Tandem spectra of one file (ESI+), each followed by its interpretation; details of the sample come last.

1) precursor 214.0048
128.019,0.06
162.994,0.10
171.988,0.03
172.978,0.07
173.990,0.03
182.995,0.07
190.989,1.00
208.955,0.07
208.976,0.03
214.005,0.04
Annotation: Reads as inorganic or metal-containing ion. A better scan would help confirm this. Eluted at 0.6 min.

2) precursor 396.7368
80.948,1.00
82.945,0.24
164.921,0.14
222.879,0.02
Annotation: Reads as inorganic or metal-containing ion. Eluted at 0.7 min.

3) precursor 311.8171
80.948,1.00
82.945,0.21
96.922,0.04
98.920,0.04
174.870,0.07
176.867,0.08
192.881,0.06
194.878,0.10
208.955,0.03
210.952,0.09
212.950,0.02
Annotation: Reads as inorganic or metal-containing ion. Eluted at 0.7 min.

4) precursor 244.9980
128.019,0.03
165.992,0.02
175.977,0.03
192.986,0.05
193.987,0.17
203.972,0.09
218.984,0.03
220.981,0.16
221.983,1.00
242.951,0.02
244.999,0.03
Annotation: Reads as inorganic or metal-containing ion. Eluted at 0.6 min.

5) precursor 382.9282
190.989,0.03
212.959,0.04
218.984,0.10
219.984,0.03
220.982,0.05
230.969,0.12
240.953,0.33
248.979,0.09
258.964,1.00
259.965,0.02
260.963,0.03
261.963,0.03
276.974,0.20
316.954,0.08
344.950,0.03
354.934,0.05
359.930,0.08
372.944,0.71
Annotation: Reads as inorganic or metal-containing ion. Eluted at 0.6 min.

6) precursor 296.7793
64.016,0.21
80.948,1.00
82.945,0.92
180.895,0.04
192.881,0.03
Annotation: Reads as inorganic or metal-containing ion. Eluted at 0.7 min.

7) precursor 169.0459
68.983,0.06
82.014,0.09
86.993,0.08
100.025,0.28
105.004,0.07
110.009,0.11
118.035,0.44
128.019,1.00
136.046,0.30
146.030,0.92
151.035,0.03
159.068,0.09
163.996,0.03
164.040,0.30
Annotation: Reads as magnesium adduct ion (MgC5H9N2O3+). Eluted at 0.6 min.

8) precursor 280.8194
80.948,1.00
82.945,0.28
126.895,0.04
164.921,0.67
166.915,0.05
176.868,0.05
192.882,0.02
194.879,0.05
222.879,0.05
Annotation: Reads as inorganic or metal-containing ion. Eluted at 0.7 min.

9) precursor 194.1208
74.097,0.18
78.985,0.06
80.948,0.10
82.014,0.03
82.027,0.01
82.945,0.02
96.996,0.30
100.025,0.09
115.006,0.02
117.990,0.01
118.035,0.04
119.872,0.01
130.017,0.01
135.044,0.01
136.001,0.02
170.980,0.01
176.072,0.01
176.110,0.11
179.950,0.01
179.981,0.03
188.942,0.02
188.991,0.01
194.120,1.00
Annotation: Neutral losses: H2O to 176.110. Fragments with one fitting formula: 74.097 C4H12N+. Eluted at 0.7 min.

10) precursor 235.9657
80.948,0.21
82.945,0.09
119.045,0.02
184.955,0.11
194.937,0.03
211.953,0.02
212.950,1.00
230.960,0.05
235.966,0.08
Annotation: Reads as inorganic or metal-containing ion. Eluted at 0.6 min.

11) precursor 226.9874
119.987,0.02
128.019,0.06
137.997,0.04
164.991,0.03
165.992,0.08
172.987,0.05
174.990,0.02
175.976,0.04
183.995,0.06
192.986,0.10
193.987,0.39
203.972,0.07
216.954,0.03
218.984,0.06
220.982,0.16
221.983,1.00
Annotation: Reads as inorganic or metal-containing ion. Eluted at 0.6 min.

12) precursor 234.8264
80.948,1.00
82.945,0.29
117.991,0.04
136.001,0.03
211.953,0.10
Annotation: Reads as inorganic or metal-containing ion. Eluted at 0.6 min.

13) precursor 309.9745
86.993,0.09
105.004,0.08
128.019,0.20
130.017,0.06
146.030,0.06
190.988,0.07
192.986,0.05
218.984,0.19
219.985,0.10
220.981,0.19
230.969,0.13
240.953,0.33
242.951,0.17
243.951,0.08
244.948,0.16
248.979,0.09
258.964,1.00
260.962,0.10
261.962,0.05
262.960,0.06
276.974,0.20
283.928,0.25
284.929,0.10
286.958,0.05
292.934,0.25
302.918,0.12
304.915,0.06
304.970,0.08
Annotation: Reads as inorganic or metal-containing ion. Eluted at 0.6 min.

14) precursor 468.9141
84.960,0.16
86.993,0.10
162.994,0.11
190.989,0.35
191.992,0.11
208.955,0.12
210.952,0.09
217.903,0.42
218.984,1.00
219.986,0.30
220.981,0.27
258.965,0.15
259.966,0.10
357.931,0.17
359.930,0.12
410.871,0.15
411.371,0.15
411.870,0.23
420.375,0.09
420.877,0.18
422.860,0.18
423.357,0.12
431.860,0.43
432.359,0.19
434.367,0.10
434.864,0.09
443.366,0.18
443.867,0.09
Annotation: Reads as inorganic or metal-containing ion. Eluted at 0.6 min.

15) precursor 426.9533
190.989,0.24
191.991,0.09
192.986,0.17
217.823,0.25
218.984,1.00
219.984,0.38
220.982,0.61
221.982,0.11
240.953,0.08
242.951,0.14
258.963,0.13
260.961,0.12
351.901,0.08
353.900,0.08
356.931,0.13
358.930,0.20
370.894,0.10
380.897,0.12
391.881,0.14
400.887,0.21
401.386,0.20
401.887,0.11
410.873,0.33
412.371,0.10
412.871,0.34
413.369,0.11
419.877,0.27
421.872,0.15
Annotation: Reads as inorganic or metal-containing ion. Eluted at 0.6 min.

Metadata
Source given for the study: environmental samples
Acquired on: Q Exactive
Material: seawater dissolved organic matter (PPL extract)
Method: LC-MS/MS positive mode, Q Exactive
Setting: shipboard incubation experiment
Project: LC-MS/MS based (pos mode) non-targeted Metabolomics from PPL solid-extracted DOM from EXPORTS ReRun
Tags: dom, EXPORTS, Marine Metabolomics
MassIVE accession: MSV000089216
